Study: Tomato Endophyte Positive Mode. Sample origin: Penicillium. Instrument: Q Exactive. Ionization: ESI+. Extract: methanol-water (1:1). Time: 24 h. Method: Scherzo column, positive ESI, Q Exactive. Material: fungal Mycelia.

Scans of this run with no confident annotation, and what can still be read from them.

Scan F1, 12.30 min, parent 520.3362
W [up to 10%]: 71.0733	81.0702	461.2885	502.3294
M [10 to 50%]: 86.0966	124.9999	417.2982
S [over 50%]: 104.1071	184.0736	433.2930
Candidate ion formulas, none certain: C24H52NNaO7P+ (100% of fragment height). Low-mass fragments fit 104.1071 C5H14NO+, 86.0966 C5H12N+.

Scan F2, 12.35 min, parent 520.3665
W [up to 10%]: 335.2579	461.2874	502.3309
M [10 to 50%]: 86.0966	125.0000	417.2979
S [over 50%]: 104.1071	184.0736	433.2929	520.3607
Low-mass fragments fit 104.1071 C5H14NO+, 86.0966 C5H12N+.

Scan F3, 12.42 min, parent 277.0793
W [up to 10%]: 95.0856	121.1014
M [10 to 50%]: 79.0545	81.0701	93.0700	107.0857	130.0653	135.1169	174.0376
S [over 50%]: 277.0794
Candidate ion formulas, none certain: C17H13N2S+ (79% of fragment height). Low-mass fragments fit 95.0856 C7H11+, 93.0700 C7H9+, 81.0701 C6H9+, 79.0545 C6H7+.

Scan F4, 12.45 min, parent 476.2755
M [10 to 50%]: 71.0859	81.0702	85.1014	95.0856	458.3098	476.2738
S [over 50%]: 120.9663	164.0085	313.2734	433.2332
Ion formula C21H44NNaO7P+; adduct and structure open.
Peak assignments: 71.0859 = C5H11+; 81.0702 = C6H9+; 85.1014 = C6H13+; 95.0856 = C7H11+; 164.0085 = C2H8NNaO4P+; 313.2734 = C19H37O3+; 433.2332 = C19H39NaO7P+ (C2H5N lost); 476.2738 = precursor

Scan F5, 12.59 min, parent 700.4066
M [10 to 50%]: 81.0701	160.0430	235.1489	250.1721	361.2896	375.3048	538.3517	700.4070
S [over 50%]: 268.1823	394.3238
Low-mass fragments fit 81.0701 C6H9+.

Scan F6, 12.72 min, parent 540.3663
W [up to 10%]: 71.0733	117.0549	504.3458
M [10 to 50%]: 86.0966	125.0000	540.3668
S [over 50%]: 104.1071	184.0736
Ion C26H55NO8P+, likely [M+H]+ of C26H54NO8P; structure open. Likely class: Glycerophospholipids.
Peak assignments: 86.0966 = C5H12N+; 104.1071 = C5H14NO+; 125.0000 = C2H6O4P+; 184.0736 = C5H15NO4P+; 540.3668 = precursor

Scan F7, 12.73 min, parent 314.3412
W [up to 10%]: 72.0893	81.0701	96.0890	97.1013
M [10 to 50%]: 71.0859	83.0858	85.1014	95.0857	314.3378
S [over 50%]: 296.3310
Tentatively the lipid SPB 20:0;O (C20H43NO, [M+H]+).
Peak assignments: 71.0859 = C5H11+; 81.0701 = C6H9+; 83.0858 = C6H11+; 85.1014 = C6H13+; 95.0857 = C7H11+; 97.1013 = C7H13+; 296.3310 = C20H42N+ (H2O lost)

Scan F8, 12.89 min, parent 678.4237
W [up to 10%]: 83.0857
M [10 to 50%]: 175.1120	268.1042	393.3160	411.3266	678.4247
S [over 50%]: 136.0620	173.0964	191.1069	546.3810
Mass differences fit C5H8O4 to 546.3810. Low-mass fragments fit 136.0620 C5H6N5+, 83.0857 C6H11+.
